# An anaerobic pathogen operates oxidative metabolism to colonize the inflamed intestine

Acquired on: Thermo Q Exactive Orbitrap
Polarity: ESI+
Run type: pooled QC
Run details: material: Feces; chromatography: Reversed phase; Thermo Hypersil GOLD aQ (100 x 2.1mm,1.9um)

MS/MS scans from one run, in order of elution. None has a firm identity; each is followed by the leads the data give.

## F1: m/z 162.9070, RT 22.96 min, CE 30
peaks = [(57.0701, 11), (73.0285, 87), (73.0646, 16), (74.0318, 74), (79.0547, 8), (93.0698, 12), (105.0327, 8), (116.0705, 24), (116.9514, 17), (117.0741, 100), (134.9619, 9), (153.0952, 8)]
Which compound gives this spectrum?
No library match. No formula scored well. The spectrum may be mixed.

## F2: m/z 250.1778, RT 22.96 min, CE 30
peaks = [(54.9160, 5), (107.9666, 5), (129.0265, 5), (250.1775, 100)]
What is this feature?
The ion is C13H25NNaO2+. Another ion of the same compound would help confirm this.

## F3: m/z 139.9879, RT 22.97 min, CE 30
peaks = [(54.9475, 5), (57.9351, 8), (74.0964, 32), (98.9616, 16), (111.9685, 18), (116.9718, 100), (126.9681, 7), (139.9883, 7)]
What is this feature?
Likely inorganic or metal-containing ion. A better scan would help confirm this. Confidence 0.78.

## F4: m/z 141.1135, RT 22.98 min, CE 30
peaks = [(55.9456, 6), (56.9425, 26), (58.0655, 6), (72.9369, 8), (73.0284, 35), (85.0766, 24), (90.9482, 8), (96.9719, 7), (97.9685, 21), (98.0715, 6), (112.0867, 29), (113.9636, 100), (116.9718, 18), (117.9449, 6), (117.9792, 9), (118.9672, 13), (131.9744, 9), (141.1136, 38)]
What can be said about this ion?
The ion is C6H13N4+. Much of the strong signal is not assigned to this ion. The spectrum may be mixed.

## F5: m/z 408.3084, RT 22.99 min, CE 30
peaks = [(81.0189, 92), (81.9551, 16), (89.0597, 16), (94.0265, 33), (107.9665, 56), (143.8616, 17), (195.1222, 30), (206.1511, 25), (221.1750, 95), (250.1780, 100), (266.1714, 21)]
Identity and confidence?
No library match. Formula candidates: C22H43NNaO4+ 0.10. By mass alone: 89.0597 C4H9O2+.

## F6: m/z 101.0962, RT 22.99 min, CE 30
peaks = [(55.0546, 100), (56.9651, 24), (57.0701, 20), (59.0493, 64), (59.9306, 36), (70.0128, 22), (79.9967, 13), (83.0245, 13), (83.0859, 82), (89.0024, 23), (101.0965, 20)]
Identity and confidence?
Likely formula C6H12O ([M+H]+, ion C6H13O+). Confidence 0.90. The spectrum may be mixed.
Peak formulas, by exact mass: 101.0965 C6H13O+ precursor; 83.0859 C6H11+ loss of H2O; 59.0493 C3H7O+ loss of C3H6; 57.0701 C4H9+ loss of C2H4O; 55.0546 C4H7+ loss of C2H6O
Candidates for C6H12O [M+H]+, with the chance of each: Methyl isobutyl ketone, CC(=O)CC(C)C (0.34); 3-Hexen-1-ol, CCC=CCCO (0.03); Ethyl isopropyl ketone, CCC(=O)C(C)C (0.03); other (0.60)

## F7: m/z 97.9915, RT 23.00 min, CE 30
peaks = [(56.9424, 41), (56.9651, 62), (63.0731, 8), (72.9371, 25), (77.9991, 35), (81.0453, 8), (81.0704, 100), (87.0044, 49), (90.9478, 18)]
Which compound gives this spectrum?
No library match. No formula scored well. The spectrum may be mixed.

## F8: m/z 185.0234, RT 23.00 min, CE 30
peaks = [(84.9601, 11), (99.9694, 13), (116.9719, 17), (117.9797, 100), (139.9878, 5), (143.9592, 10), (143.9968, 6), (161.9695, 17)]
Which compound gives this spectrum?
Likely inorganic or metal-containing ion. A better scan would help confirm this. Confidence 0.78. The spectrum may be mixed.

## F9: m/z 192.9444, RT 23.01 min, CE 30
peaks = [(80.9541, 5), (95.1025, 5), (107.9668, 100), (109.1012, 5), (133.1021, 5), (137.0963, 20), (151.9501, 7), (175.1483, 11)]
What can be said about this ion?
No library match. No formula scored well.

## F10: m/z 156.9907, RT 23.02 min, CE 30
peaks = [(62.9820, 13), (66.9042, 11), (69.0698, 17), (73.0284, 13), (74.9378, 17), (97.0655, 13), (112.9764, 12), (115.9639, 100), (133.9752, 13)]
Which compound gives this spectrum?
Likely inorganic or metal-containing ion. Confidence 0.80.

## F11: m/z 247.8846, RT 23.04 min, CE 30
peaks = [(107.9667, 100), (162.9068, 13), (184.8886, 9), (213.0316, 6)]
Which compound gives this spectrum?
Likely inorganic or metal-containing ion. A better scan would help confirm this. Confidence 0.78.

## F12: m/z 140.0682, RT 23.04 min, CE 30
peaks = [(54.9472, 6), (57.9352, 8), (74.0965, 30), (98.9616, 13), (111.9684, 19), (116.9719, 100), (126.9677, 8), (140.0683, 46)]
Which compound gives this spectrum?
Best ion formula, uncertain: C5H11NNaO2+. Another ion of the same compound would help confirm this. Much of the strong signal is not assigned to this ion. The spectrum may be mixed.

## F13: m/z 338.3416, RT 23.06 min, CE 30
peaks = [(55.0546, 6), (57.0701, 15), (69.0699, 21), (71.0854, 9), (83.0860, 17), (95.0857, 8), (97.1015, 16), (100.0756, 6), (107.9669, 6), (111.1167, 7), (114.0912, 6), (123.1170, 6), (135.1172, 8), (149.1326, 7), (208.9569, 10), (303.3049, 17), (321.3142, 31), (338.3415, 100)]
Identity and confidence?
Tentatively the lipid FA 22:1 amide (C22H43NO, [M+H]+). Confidence 0.56.
Peak formulas, by exact mass: 338.3415 C22H44NO+ precursor; 303.3049 C22H39+ loss of H2O + NH3; 149.1326 C11H17+ loss of C11H27NO; 135.1172 C10H15+; 123.1170 C9H15+; 114.0912 C6H12NO+; 111.1167 C8H15+; 100.0756 C5H10NO+; 97.1015 C7H13+; 95.0857 C7H11+; 83.0860 C6H11+; 71.0854 C5H11+; 69.0699 C5H9+; 57.0701 C4H9+; 55.0546 C4H7+

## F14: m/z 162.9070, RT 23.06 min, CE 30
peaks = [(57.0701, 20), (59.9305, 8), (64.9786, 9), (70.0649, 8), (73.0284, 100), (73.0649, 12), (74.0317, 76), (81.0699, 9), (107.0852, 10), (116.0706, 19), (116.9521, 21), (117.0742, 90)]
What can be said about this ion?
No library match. No formula scored well. The spectrum may be mixed.

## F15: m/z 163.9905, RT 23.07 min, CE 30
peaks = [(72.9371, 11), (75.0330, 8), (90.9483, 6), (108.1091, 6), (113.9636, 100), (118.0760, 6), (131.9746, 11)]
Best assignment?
Likely inorganic or metal-containing ion. Confidence 0.80.

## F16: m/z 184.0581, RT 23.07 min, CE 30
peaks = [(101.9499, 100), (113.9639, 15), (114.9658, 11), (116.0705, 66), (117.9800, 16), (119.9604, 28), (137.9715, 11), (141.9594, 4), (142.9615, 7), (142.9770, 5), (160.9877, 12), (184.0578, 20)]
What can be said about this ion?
Likely inorganic or metal-containing ion. Confidence 0.80.

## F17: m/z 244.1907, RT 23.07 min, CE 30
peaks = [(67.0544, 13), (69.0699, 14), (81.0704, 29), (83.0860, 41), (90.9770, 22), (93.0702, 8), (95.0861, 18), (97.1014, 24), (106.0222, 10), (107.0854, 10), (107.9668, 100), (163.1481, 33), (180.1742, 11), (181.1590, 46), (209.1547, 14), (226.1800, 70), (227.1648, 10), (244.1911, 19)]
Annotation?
Likely formula C13H25NO3 ([M+H]+, ion C13H26NO3+). Confidence 0.93.
Peak formulas, by exact mass: 244.1911 C13H26NO3+ precursor; 227.1648 C13H23O3+ loss of NH3; 226.1800 C13H24NO2+ loss of H2O; 209.1547 C13H21O2+ loss of H2O + NH3; 181.1590 C12H21O+ loss of CH5NO2; 180.1742 C12H22N+ loss of CH2O2 + H2O; 163.1481 C12H19+ loss of CH7NO3; 107.0854 C8H11+ loss of C5H15NO3; 97.1014 C7H13+ loss of C6H13NO3; 95.0861 C7H11+ loss of C6H15NO3; 93.0702 C7H9+ loss of C6H17NO3; 83.0860 C6H11+ loss of C7H15NO3; 81.0704 C6H9+ loss of C7H17NO3; 69.0699 C5H9+ loss of C8H17NO3; 67.0544 C5H7+ loss of C8H19NO3
Candidates for C13H25NO3 [M+H]+, with the chance of each: 13-amino-13-oxotridecanoic acid, NC(=O)CCCCCCCCCCCC(=O)O (in silico) (0.12); other (0.88)

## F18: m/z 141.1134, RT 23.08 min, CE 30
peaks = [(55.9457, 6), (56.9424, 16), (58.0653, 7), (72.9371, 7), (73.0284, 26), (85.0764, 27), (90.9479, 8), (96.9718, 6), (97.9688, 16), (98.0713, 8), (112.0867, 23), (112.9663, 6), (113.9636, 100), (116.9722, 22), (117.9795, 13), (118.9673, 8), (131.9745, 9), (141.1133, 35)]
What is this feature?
The ion is C6H13N4+. Much of the strong signal is not assigned to this ion. The spectrum may be mixed.

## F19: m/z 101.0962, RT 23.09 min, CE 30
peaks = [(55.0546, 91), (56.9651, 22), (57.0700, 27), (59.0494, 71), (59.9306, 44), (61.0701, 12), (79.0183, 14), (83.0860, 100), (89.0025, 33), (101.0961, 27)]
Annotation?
Likely formula C6H12O ([M+H]+, ion C6H13O+). Confidence 0.90. The spectrum may be mixed.
Peak formulas, by exact mass: 101.0961 C6H13O+ precursor; 83.0860 C6H11+ loss of H2O; 59.0494 C3H7O+ loss of C3H6; 57.0700 C4H9+ loss of C2H4O; 55.0546 C4H7+ loss of C2H6O
Candidates for C6H12O [M+H]+, with the chance of each: Methyl isobutyl ketone, CC(=O)CC(C)C (0.34); 3-Hexen-1-ol, CCC=CCCO (0.03); Ethyl isopropyl ketone, CCC(=O)C(C)C (0.03); other (0.60)

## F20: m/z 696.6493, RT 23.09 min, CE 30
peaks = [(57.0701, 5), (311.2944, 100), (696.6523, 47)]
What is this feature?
Best ion formula, uncertain: C43H86NO5+. Confidence 0.74.
Peak formulas, by exact mass: 696.6523 C43H86NO5+ precursor; 311.2944 C20H39O2+; 57.0701 C4H9+
Candidates, with the chance of each: 2-hydroxyethyl-methyl-bis(2-octadecanoyloxyethyl)azanium, CCCCCCCCCCCCCCCCCC(=O)OCC[N+](C)(CCO)CCOC(=O)CCCCCCCCCCCCCCCCC as [M]+ (0.42); CCCCCCCCCCCCCCCCCC(=O)OCCN(CCCO)CCOC(=O)CCCCCCCCCCCCCCCCC as [M+H]+ (0.03); other (0.55)

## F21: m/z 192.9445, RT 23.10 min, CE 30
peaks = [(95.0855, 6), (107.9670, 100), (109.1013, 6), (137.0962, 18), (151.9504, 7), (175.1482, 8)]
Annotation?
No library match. No formula scored well.

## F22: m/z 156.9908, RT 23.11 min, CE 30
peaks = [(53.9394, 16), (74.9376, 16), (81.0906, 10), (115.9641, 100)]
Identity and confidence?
Likely inorganic or metal-containing ion. Confidence 0.65.

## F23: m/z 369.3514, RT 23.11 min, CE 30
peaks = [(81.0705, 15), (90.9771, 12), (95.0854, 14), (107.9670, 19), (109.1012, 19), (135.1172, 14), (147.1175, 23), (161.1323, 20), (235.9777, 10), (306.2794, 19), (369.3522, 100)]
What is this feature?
[M+H-H2O]+ of C27H46O; a weak lead is Cholesterol, CC(C)CCCC(C)C1CCC2C3CC=C4CC(O)CCC4(C)C3CCC12C or something close to it. Confidence 0.65.
Peak formulas, by exact mass: 369.3522 C27H45+ precursor; 161.1323 C12H17+; 147.1175 C11H15+; 135.1172 C10H15+; 109.1012 C8H13+; 95.0854 C7H11+; 81.0705 C6H9+
Candidates, with the chance of each: 5-beta-cholestan-3-beta,6-beta-diol, CC(C)CCCC(C)C1CCC2C3CC(O)C4CC(O)CCC4(C)C3CCC12C as [M+H-2H2O]+ (0.07); Cholesterol, CC(C)CCCC(C)C1CCC2C3CC=C4CC(O)CCC4(C)C3CCC12C as [M+H-H2O]+ (0.05); 5beta-cholestane-3alpha,7alpha-diol, CC(C)CCCC(C)C1CCC2C3C(O)CC4CC(O)CCC4(C)C3CCC12C as [M+H-2H2O]+ (0.05); CCCCCCC(C)C1CCC2C3CC=C4CC(O)CCC4(C)C3CCC12C as [M+H-H2O]+ (0.04); other (0.79)

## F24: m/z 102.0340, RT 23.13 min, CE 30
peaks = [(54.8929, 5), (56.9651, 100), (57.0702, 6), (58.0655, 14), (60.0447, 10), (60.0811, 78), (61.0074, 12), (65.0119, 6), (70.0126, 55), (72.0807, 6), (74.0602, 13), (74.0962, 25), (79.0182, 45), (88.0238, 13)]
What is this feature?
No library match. No formula scored well.

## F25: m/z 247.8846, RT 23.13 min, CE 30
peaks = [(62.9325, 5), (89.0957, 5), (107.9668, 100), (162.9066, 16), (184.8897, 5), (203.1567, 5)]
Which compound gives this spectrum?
Likely inorganic or metal-containing ion. A better scan would help confirm this. Confidence 0.78.
